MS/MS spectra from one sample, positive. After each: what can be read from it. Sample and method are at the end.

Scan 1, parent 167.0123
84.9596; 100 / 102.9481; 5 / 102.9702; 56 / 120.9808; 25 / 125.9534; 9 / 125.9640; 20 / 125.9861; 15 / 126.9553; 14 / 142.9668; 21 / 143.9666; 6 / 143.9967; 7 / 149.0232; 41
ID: Reads as inorganic or metal-containing ion. Confidence 0.80. RT 0.2 min.

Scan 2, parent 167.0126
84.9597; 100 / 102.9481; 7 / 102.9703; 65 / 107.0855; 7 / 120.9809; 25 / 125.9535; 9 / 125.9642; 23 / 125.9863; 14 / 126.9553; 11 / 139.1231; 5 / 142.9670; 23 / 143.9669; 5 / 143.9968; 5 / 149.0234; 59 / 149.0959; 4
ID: Reads as inorganic or metal-containing ion. Confidence 0.80. RT 0.9 min.

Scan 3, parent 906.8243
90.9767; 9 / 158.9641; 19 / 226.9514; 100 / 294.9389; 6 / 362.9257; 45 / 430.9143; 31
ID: Likely salt cluster ion: C13H13O26Na14+. Confidence 0.90. RT 1.8 min.

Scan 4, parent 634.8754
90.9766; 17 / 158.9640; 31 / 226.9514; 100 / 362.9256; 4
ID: Reads as inorganic or metal-containing ion. Confidence 0.80. RT 1.8 min.

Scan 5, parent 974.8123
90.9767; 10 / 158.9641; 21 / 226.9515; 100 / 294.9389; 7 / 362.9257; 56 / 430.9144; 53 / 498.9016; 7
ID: Likely salt cluster ion: C14H10O24F6Na13+. Confidence 0.88. RT 1.9 min.

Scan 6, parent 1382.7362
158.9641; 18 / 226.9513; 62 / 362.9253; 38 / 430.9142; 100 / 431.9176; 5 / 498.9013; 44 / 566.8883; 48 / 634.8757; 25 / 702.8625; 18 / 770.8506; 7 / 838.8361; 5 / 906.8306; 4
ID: Likely salt cluster ion: C20O20F30Na11+. Confidence 0.69. RT 2.0 min.

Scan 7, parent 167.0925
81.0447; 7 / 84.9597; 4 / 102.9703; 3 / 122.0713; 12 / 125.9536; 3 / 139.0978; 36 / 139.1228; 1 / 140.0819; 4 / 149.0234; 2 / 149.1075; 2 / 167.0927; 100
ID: Tentatively 4-amino-5-formamidomethyl-2-methylpyrimidine, Cc1ncc(CNC=O)c(N)n1 (C7H10N4O, [M+H]+). Confidence 0.63. RT 2.0 min.
Assigned peaks: 81.0447 C4H5N2+ (C3H6N2O lost); 122.0713 C6H8N3+ (CH3NO lost); 139.0978 C6H11N4+ (CO lost); 140.0819 C6H10N3O+ (HCN lost); 167.0927 C7H11N4O+ precursor
Structure candidates for C7H10N4O [M+H]+, most likely first: 4-amino-5-formamidomethyl-2-methylpyrimidine, Cc1ncc(CNC=O)c(N)n1, p=0.63; other, p=0.37

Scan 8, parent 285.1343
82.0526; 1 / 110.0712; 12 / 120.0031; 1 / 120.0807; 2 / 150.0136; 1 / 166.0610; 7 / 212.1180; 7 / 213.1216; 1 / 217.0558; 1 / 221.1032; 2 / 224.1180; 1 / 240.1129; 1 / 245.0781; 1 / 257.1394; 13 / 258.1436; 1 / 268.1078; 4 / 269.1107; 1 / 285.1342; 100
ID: Tentatively CYCLO(-HIS-PHE), O=C1NC(Cc2cnc[nH]2)C(=O)NC1Cc1ccccc1 or a related isomer (C15H16N4O2, [M+H]+). Class: Carboxylic acids and derivatives. Confidence 0.63. RT 2.0 min.
Assigned peaks: 110.0712 C5H8N3+; 120.0807 C8H10N+; 166.0610 C7H8N3O2+; 212.1180 C13H14N3+ (C2H3NO2 lost); 221.1032 C10H13N4O2+ (C5H4 lost); 224.1180 C14H14N3+ (CH3NO2 lost); 240.1129 C14H14N3O+ (CH3NO lost); 257.1394 C14H17N4O+ (CO lost); 268.1078 C15H14N3O2+ (NH3 lost); 285.1342 C15H17N4O2+ precursor
Structure candidates, most likely first: CYCLO(-HIS-PHE), O=C1NC(Cc2cnc[nH]2)C(=O)NC1Cc1ccccc1 as [M+H]+, p=0.63; Phe-his, NC(Cc1ccccc1)C(=O)NC(Cc1cnc[nH]1)C(=O)O as [M+H-H2O]+, p=0.07; other, p=0.30

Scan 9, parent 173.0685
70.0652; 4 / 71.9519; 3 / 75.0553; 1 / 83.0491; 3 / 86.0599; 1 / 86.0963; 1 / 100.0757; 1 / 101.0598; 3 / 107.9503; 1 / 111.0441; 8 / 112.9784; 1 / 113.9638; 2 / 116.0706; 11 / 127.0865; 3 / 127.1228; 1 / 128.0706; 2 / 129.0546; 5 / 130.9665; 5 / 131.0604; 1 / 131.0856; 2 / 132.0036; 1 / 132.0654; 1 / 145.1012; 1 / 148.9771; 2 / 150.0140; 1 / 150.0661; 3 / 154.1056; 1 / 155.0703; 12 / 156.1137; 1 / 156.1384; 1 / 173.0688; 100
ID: Fragments with one fitting formula: 132.0654 C5H10NO3+, 131.0604 C8H7N2+, 129.0546 C6H9O3+, 128.0706 C6H10NO2+, 116.0706 C5H10NO2+, 111.0441 C6H7O2+, 101.0598 C5H9O2+, 83.0491 C5H7O+, 70.0652 C4H8N+. RT 2.1 min.

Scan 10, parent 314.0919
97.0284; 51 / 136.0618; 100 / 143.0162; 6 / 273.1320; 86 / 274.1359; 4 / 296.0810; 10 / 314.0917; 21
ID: Tentatively 5'-Deoxy-5'-(methylsulfinyl)adenosine, C[S+]([O-])CC1OC(n2cnc3c(N)ncnc32)C(O)C1O (C11H15N5O4S, [M+H]+). Class: 5'-deoxyribonucleosides. Confidence 0.68. RT 2.1 min.
Assigned peaks: 97.0284 C5H5O2+; 136.0618 C5H6N5+; 143.0162 C6H7O2S+; 296.0810 C11H14N5O3S+ (H2O lost); 314.0917 C11H16N5O4S+ precursor
Structure candidates for C11H15N5O4S [M+H]+, most likely first: 5'-Deoxy-5'-(methylsulfinyl)adenosine, C[S+]([O-])CC1OC(n2cnc3c(N)ncnc32)C(O)C1O, p=0.68; other, p=0.32

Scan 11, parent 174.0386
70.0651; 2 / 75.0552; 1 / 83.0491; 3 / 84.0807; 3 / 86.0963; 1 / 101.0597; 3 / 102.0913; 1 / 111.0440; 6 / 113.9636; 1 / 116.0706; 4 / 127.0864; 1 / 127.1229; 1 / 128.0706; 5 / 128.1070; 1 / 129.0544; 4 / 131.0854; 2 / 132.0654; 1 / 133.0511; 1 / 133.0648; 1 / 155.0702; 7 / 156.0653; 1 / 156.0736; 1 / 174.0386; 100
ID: Ion formula C5H5N5NaO+; adduct and structure open. Another ion of the same compound would help confirm this. RT 2.1 min.

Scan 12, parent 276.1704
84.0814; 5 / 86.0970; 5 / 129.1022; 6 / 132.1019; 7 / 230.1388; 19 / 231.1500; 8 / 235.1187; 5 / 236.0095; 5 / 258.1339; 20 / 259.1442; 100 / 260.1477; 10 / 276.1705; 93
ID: Best ion formula, uncertain: C15H22N3O2+. This spectrum alone may not be enough to confirm it. Confidence 0.77. RT 2.2 min.
Assigned peaks: 84.0814 C5H10N+; 86.0970 C5H12N+; 129.1022 C6H13N2O+; 132.1019 C6H14NO2+; 231.1500 C14H19N2O+ (CH3NO lost); 259.1442 C15H19N2O2+ (NH3 lost); 276.1705 C15H22N3O2+ precursor

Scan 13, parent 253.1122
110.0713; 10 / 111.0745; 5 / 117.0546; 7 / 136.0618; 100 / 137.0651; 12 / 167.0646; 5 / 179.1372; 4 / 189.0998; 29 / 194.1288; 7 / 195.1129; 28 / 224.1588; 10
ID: Tentatively Deoxyadenosine, Nc1ncnc2c1ncn2C1CC(O)C(CO)O1 or a related isomer (C10H13N5O3, [M+H]+). The selected precursor is its M+1 isotope peak. Confidence 0.54. RT 2.2 min.

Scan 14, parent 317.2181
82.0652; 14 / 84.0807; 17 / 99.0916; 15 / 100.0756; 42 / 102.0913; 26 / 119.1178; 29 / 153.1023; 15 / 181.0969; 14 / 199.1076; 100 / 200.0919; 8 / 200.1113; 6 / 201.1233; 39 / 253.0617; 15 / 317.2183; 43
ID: Likely formula C14H28N4O4 ([M+H]+, ion C14H29N4O4+). Confidence 0.88. RT 2.2 min.
Assigned peaks: 82.0652 C5H8N+; 84.0807 C5H10N+; 99.0916 C5H11N2+; 100.0756 C5H10NO+; 102.0913 C5H12NO+; 119.1178 C5H15N2O+; 153.1023 C8H13N2O+; 199.1076 C9H15N2O3+; 200.0919 C9H14NO4+; 201.1233 C9H17N2O3+; 317.2183 C14H29N4O4+ precursor
Structure candidates for C14H28N4O4 [M+H]+, most likely first: NCCCCCN(O)C(=O)CCC(=O)NCCCCC=NO (in silico), p=0.22; other, p=0.78

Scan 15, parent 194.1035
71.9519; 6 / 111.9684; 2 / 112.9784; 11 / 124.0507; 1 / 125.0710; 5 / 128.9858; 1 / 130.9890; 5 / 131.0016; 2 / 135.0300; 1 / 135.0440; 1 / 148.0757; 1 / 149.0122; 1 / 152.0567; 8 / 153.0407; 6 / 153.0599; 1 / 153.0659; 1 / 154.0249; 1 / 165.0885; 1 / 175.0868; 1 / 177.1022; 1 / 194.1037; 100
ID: Best ion formula, uncertain: C8H12N5O+. This spectrum alone may not be enough to confirm it. RT 2.3 min.

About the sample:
Source: Micromonospora chokoriensis
Instrument: Q Exactive
Study design: Micromonospora chokoriensis strains were grown on A1 agar and extracted to look for desferrioxamine and ferrioxamine siderophores.
Medium: A1 agar
Method: Q Exactive
Extract: Bligh and Dyer extraction, lower layer, methanol reconstituted
Title: Micromonospora DesFerrioxamines
Repository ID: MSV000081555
